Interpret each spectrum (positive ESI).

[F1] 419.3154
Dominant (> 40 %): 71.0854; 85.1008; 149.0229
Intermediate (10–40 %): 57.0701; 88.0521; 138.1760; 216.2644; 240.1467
Tentative formulas, best first: C26H43O4+, score 0.78. If right, neutral C26H42O4, [M+H]+. If C26H43O4+: fragment formulas: 149.0229 C8H5O3+, 85.1008 C6H13+, 71.0854 C5H11+, 57.0701 C4H9+.

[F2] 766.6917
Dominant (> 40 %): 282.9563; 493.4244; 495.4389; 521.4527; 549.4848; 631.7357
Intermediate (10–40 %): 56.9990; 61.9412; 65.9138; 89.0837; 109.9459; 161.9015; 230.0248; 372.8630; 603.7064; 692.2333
The ion is C47H92NO6+. Some main peaks are unassigned, so the spectrum may be mixed.

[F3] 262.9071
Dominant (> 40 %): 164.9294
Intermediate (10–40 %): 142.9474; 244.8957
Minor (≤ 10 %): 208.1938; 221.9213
Reads as inorganic or metal-containing ion.

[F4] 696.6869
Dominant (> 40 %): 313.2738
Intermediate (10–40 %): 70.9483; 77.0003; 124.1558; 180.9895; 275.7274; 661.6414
Ion formula probably C44H90NO4+.
Fragment ions: 313.2738: C19H37O3+

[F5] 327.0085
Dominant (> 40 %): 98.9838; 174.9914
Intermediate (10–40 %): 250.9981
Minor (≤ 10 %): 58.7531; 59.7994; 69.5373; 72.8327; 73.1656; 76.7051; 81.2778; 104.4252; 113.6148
Ion formula probably C9H19Cl3O4P+.
Candidates for C9H18Cl3O4P [M+H]+, with the chance of each: 0.39 Tris(2-chloropropyl) phosphate, CC(Cl)COP(=O)(OCC(C)Cl)OCC(C)Cl | 0.17 Tris(1-chloro-2-propyl)phosphate, CC(CCl)OP(=O)(OC(C)CCl)OC(C)CCl | 0.06 bis(1-chloropropan-2-yl) 2-chloropropyl phosphate, CC(Cl)COP(=O)(OC(C)CCl)OC(C)CCl | 0.04 1-chloropropan-2-yl bis(2-chloropropyl) phosphate, CC(Cl)COP(=O)(OCC(C)Cl)OC(C)CCl | 0.04 Tris(3-chloropropyl) phosphate, O=P(OCCCCl)(OCCCCl)OCCCCl | 0.30 none of these

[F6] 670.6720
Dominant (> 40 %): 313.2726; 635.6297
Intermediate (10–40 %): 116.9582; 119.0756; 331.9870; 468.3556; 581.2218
Tentative formulas, best first: C42H88NO4+, score 0.39.

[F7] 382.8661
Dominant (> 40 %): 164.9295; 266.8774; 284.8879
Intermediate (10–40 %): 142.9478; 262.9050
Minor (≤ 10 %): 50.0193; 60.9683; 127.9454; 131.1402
Reads as inorganic or metal-containing ion.

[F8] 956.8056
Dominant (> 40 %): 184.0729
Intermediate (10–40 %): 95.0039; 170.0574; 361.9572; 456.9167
Likely the lipid PC 48:1 (C56H110NO8P, [M+H]+).
Fragment ions: 184.0729: C5H15NO4P+ | 170.0574: C4H13NO4P+

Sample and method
Species: Homo sapiens
Acquired on: Thermo Q Exactive Orbitrap
Run details: genotype: empty vector control; extract: butanol-methanol 1:1; strain: CWR22res; material: prostate cancer cells; chromatography: Reversed phase; Acquity CSH C18 (100 x 2.1mm, 1.7um); condition: CWR22res_EV
Project: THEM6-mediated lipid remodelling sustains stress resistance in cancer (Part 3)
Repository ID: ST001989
